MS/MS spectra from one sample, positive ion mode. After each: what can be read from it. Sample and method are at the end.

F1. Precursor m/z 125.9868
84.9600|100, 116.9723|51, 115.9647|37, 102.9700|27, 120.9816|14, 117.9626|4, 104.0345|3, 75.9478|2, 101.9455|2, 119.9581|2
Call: Likely inorganic or metal-containing ion. Eluted at 10.3 min.

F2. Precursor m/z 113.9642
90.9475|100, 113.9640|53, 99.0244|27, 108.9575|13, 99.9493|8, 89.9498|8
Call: Likely inorganic or metal-containing ion. Eluted at 10.3 min.

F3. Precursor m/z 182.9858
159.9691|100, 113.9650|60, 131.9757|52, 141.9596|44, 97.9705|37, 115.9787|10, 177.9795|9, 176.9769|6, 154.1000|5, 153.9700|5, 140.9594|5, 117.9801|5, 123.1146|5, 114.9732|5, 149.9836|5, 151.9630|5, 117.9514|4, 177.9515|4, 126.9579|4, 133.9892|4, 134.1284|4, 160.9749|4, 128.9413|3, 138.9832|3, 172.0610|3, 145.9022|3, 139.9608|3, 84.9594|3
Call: Likely inorganic or metal-containing ion. Eluted at 10.3 min.

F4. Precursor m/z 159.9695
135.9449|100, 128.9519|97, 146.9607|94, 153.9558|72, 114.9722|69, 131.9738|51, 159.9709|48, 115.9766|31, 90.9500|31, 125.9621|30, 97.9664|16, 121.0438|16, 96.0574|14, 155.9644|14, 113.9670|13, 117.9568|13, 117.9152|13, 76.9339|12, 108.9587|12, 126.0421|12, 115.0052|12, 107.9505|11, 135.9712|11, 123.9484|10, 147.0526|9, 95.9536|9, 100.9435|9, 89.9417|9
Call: Likely inorganic or metal-containing ion. Eluted at 10.3 min.

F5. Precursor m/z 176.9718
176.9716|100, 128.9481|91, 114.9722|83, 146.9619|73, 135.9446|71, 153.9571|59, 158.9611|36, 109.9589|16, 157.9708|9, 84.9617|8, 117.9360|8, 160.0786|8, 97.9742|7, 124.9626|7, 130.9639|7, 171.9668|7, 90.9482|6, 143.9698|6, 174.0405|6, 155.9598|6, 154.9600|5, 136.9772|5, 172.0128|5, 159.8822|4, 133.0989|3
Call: Likely inorganic or metal-containing ion. Eluted at 10.4 min.

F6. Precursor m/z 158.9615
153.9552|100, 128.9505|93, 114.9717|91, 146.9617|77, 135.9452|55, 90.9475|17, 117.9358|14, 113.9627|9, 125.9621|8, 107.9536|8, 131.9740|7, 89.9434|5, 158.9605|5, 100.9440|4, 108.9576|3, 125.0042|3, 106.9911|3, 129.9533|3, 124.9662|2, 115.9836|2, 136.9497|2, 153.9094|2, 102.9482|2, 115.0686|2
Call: Likely inorganic or metal-containing ion. Eluted at 10.4 min.

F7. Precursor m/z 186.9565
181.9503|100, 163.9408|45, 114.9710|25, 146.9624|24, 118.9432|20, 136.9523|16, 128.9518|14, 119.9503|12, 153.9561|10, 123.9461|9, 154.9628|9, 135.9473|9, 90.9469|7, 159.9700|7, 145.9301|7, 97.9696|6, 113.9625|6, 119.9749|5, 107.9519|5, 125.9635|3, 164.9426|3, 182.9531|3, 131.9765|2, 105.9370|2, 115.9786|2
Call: Likely inorganic or metal-containing ion. Eluted at 10.4 min.

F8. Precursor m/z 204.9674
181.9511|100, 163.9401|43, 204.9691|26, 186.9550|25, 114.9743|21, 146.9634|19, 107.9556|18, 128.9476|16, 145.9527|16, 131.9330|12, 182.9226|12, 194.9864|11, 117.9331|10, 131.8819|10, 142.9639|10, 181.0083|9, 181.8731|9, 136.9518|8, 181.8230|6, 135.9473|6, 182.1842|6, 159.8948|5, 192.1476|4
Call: Likely inorganic or metal-containing ion. Eluted at 10.4 min.

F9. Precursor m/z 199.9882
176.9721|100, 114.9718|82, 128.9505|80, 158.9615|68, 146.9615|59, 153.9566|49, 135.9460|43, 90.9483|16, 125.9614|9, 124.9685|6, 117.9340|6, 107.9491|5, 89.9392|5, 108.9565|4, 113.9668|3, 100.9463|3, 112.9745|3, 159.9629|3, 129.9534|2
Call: Likely inorganic or metal-containing ion. Eluted at 10.4 min.

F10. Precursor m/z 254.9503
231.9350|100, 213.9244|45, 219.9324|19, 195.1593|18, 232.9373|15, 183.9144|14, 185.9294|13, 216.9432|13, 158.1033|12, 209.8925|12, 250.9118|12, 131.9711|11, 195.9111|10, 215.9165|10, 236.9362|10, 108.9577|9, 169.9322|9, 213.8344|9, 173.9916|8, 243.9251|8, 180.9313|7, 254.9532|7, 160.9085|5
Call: Likely inorganic or metal-containing ion. Eluted at 10.4 min.

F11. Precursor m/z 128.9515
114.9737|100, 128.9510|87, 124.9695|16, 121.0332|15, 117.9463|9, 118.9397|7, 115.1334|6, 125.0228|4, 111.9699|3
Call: Reads as iron adduct ion (FeC2H3NO2+). Eluted at 10.4 min.

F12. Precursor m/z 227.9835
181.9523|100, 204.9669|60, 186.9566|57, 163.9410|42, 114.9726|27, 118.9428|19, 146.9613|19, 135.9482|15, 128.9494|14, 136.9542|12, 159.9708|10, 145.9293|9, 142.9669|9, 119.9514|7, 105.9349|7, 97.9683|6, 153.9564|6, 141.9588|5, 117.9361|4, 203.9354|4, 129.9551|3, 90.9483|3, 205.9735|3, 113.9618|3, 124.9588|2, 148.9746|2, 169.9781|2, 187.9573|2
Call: Likely inorganic or metal-containing ion. Eluted at 10.4 min.

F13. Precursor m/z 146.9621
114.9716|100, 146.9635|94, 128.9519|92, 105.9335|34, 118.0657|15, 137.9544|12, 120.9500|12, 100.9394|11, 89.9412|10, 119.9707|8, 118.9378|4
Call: Likely inorganic or metal-containing ion. Eluted at 10.5 min.

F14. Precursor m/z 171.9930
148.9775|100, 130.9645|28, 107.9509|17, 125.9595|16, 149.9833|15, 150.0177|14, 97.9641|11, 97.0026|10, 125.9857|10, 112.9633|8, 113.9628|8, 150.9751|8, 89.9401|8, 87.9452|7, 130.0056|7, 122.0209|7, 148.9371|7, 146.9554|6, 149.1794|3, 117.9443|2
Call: Likely inorganic or metal-containing ion. Eluted at 10.5 min.

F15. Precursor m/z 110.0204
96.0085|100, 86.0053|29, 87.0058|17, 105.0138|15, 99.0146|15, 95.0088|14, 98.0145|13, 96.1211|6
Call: Reads as magnesium adduct ion (MgC2H4N3O+). This scan alone may not settle the call. Eluted at 10.5 min.

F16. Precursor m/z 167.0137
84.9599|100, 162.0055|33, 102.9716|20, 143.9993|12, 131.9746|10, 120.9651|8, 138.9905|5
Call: Likely inorganic or metal-containing ion. Eluted at 10.6 min.

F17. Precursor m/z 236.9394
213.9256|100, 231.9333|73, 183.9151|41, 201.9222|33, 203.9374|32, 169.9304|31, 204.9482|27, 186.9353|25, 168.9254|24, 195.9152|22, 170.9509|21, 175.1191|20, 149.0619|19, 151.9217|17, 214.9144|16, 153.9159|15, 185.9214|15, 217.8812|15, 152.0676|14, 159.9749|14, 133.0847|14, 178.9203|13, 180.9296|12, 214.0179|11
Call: Likely inorganic or metal-containing ion. Eluted at 10.6 min.

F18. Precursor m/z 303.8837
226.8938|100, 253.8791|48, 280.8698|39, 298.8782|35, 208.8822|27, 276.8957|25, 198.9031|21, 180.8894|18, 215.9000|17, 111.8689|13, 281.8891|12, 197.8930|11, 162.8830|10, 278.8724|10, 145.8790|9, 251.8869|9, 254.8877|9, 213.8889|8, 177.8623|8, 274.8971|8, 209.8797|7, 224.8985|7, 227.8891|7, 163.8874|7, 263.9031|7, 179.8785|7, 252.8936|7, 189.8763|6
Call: Likely inorganic or metal-containing ion. Eluted at 10.7 min.

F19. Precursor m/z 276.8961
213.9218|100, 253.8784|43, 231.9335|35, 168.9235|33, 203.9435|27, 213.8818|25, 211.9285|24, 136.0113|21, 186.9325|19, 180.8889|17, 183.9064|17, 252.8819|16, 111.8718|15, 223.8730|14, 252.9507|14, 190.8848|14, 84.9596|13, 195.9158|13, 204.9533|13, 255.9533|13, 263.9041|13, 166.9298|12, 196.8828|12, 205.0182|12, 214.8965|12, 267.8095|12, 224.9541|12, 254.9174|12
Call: Likely inorganic or metal-containing ion. Eluted at 10.7 min.

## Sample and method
Sample origin: Homo sapiens
Acquired on: maXis
Extract: 90% ethanol
Method: RP C18 LC-MS/MS positive, maXis qTOF
Material: feces (swab extract)
Dataset: AMG 500 antibiotics 09222016
Keywords: Fecal, American Gut, antibiotic
